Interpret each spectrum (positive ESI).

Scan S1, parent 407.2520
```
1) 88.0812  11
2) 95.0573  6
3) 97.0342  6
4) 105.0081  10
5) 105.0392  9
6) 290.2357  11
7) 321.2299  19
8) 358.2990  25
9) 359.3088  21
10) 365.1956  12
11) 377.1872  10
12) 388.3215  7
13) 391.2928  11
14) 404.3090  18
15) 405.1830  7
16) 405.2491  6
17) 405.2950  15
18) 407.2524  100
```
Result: No confident formula. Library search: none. It comes off at 6.0 min.

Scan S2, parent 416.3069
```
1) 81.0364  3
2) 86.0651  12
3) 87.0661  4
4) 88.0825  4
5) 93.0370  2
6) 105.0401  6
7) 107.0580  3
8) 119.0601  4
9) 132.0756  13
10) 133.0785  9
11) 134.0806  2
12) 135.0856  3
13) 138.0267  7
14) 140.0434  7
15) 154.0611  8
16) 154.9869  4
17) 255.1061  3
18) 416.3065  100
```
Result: Small ions: 154.0611 C6H8N3O2+, 119.0601 C7H7N2+. No confident formula. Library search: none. It comes off at 6.0 min.

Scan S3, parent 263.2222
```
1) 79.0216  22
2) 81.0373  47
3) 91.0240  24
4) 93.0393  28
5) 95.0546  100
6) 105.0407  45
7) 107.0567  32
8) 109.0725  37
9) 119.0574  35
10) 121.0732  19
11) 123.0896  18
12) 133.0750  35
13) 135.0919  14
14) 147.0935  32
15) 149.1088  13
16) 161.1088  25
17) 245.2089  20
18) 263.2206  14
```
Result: Ion formula probably C14H31O4+. Possibly formed in the source. Some main peaks are unassigned, so the spectrum may be mixed. It comes off at 6.0 min.

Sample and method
Organism: Chlorophyllum rachodes
MS platform: impact HD
Study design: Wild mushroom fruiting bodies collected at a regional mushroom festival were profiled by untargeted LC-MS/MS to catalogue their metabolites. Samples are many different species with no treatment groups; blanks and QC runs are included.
Sample: setting: wild collected, mushroom festival, rural; material: mushroom fruiting body tissue; extract: methanol
Project: Mount Pisgah Mushrooms 2019 Samples
Repository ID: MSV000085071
